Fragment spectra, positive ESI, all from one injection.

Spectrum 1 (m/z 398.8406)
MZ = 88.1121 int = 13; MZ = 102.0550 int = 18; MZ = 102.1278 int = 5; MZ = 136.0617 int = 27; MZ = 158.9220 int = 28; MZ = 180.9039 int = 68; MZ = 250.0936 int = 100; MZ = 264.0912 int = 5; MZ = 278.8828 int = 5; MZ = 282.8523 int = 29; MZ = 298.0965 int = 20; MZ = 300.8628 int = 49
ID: Losses from the precursor: H3PO4 to 300.8628. Small ions: 102.0550 C4H8NO2+, 88.1121 C5H14N+. Formula: undetermined. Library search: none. The spectrum may be mixed. Elutes at 1.7 min. CE 22.5.

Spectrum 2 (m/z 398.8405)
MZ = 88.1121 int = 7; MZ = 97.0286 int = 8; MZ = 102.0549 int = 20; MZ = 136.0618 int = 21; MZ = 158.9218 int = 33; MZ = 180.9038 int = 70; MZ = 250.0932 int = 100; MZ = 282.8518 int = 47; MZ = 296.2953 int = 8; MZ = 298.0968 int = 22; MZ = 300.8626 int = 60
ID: Losses from the precursor: H3PO4 to 300.8626. Small ions: 102.0549 C4H8NO2+, 97.0286 C5H5O2+, 88.1121 C5H14N+. Formula: undetermined. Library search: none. The spectrum may be mixed. Elutes at 1.8 min. CE 22.5.

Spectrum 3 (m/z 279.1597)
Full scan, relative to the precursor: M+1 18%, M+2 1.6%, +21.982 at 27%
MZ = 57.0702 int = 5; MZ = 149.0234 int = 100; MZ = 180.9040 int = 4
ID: Main product ions: 149.0234 C8H5O3+, 57.0702 C4H9+. Ion C16H23O4+, likely [M+H]+ of C16H22O4; structure open. Class: Benzene and substituted derivatives. Estimated probability 0.80. Elutes at 1.7 min. CE 22.5.
Candidates for C16H22O4 [M+H]+, with the chance of each: Dibutyl phthalate, CCCCOC(=O)c1ccccc1C(=O)OCCCC: 38%; Butyl isobutyl phthalate, CCCCOC(=O)c1ccccc1C(=O)OCC(C)C: 11%; Octyl hydrogen phthalate, CCCCCCCCOC(=O)c1ccccc1C(=O)O: 7%; Diisobutyl phthalate, CC(C)COC(=O)c1ccccc1C(=O)OCC(C)C: 4%; something else: 40%

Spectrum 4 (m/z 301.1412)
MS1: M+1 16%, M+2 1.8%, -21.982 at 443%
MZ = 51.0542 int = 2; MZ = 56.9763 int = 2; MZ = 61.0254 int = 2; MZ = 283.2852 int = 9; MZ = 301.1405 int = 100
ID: Composition C16H22NaO4+; not identified further. This ion alone may not settle the call. Elutes at 1.9 min. CE 22.5.

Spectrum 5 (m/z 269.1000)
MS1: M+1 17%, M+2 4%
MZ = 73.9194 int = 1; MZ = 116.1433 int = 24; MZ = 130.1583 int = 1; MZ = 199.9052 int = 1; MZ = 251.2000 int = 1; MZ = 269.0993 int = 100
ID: Formula: undetermined. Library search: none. Elutes at 1.6 min. CE 22.5.

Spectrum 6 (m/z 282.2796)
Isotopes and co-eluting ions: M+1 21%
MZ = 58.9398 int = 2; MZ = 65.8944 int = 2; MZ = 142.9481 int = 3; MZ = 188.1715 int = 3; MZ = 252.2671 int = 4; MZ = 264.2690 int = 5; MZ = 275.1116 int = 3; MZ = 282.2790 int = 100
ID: Losses from the precursor: H2O to 264.2690. Assigned ions: 264.2690 C18H34N+, 252.2671 C17H34N+. Composition C18H36NO+; not identified further. Elutes at 1.6 min. CE 22.5.

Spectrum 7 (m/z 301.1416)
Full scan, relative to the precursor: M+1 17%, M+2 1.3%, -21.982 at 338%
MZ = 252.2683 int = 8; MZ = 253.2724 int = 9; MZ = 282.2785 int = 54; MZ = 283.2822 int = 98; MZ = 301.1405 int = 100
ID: Composition C16H22NaO4+; not identified further. This ion alone may not settle the call. Some main peaks are unassigned, so the spectrum may be mixed. Elutes at 1.7 min. CE 22.5.

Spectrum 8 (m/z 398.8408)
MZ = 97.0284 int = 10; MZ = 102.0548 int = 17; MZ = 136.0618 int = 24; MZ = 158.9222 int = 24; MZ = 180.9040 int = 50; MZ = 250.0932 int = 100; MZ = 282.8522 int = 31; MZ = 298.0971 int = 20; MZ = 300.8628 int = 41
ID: Losses from the precursor: H3PO4 to 300.8628. Small ions: 102.0548 C4H8NO2+. Formula: undetermined. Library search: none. The spectrum may be mixed. Elutes at 1.5 min. CE 22.5.

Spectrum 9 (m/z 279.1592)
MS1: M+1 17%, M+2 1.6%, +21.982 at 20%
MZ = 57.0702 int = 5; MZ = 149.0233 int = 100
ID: Tentatively Dibutyl phthalate, CCCCOC(=O)c1ccccc1C(=O)OCCCC or a related isomer (C16H22O4, [M+H]+). Class: Benzene and substituted derivatives. Estimated probability 0.55. Elutes at 2.0 min. CE 22.5.
Candidates for C16H22O4 [M+H]+, with the chance of each: Dibutyl phthalate, CCCCOC(=O)c1ccccc1C(=O)OCCCC: 36%; Butyl isobutyl phthalate, CCCCOC(=O)c1ccccc1C(=O)OCC(C)C: 7%; Octyl hydrogen phthalate, CCCCCCCCOC(=O)c1ccccc1C(=O)O: 5%; something else: 52%

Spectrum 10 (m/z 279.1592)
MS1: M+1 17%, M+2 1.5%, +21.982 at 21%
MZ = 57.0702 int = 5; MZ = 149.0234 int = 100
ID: Tentatively Dibutyl phthalate, CCCCOC(=O)c1ccccc1C(=O)OCCCC or a related isomer (C16H22O4, [M+H]+). Class: Benzene and substituted derivatives. Estimated probability 0.52. Elutes at 1.8 min. CE 22.5.
Candidates for C16H22O4 [M+H]+, with the chance of each: Dibutyl phthalate, CCCCOC(=O)c1ccccc1C(=O)OCCCC: 37%; Butyl isobutyl phthalate, CCCCOC(=O)c1ccccc1C(=O)OCC(C)C: 9%; Octyl hydrogen phthalate, CCCCCCCCOC(=O)c1ccccc1C(=O)O: 5%; something else: 49%

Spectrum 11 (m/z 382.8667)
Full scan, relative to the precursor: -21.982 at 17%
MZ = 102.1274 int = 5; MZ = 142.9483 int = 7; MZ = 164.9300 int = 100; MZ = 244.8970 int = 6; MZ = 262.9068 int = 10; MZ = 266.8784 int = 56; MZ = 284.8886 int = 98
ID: Likely inorganic or metal-containing ion. Estimated probability 0.80. Elutes at 1.6 min. CE 22.5.

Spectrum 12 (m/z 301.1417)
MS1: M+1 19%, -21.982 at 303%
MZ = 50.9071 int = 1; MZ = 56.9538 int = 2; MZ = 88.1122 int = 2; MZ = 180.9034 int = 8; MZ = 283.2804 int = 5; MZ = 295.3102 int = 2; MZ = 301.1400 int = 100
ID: Ion formula probably C16H22NaO4+. This ion alone may not settle the call. Elutes at 1.5 min. CE 22.5.

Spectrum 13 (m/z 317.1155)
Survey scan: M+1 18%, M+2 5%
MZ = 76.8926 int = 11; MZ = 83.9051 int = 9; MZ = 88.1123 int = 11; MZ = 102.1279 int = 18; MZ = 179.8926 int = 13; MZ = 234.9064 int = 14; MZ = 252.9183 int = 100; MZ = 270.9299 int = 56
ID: Composition C16H22KO4+; not identified further. This ion alone may not settle the call. Some main peaks are unassigned, so the spectrum may be mixed. Elutes at 1.6 min. CE 22.5.

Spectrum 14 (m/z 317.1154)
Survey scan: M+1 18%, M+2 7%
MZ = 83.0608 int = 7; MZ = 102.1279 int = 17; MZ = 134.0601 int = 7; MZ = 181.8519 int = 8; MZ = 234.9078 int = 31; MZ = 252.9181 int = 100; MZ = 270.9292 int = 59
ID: Composition C16H22KO4+; not identified further. This ion alone may not settle the call. Some main peaks are unassigned, so the spectrum may be mixed. Elutes at 1.7 min. CE 22.5.

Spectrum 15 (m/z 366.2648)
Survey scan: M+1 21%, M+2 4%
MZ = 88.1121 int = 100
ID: Ion formula probably C21H36NO4+. Estimated probability 0.54. Elutes at 1.6 min. CE 22.5.
Candidates for C21H32O4 [M+NH4]+, with the chance of each: CC(=O)C1(O)CCC2C3CCC4CC(O)CCC4(C)C3C(=O)CC21C: 11%; something else: 89%

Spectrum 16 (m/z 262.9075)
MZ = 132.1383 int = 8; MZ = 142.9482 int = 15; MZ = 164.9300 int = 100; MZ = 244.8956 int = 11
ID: Likely inorganic or metal-containing ion. Estimated probability 0.80. Elutes at 1.6 min. CE 22.5.

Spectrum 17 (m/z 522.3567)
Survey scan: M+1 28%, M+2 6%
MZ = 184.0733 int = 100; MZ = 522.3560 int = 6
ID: Composition C26H53NO7P+; not identified further. Class: Glycerophospholipids. This scan alone may not settle the call. Estimated probability 0.98. Elutes at 1.8 min. CE 22.5.

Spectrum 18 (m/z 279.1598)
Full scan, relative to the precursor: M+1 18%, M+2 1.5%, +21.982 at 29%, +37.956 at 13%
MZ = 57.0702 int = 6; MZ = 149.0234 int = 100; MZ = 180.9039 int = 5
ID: Ion C16H23O4+, likely [M+H]+ of C16H22O4; structure open. Class: Benzene and substituted derivatives. Estimated probability 0.77. Elutes at 1.6 min. CE 22.5.
Candidates for C16H22O4 [M+H]+, with the chance of each: Dibutyl phthalate, CCCCOC(=O)c1ccccc1C(=O)OCCCC: 38%; Butyl isobutyl phthalate, CCCCOC(=O)c1ccccc1C(=O)OCC(C)C: 8%; Octyl hydrogen phthalate, CCCCCCCCOC(=O)c1ccccc1C(=O)O: 6%; Diisobutyl phthalate, CC(C)COC(=O)c1ccccc1C(=O)OCC(C)C: 4%; something else: 44%

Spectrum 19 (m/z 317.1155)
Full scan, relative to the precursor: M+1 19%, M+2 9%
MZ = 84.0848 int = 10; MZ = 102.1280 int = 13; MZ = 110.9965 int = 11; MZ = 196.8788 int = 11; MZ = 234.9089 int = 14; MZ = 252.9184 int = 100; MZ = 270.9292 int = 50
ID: Composition C16H22KO4+; not identified further. This ion alone may not settle the call. Some main peaks are unassigned, so the spectrum may be mixed. Elutes at 1.5 min. CE 22.5.

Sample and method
Source: Homo sapiens
Acquired on: Thermo Q Exactive Orbitrap
Strain: HepG2
Material: HepG2 cells
Method: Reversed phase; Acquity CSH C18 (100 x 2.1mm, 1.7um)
Time: 24 h
Treatment: desaturase inhibitor
Sample metadata: variable: SDC_i
Data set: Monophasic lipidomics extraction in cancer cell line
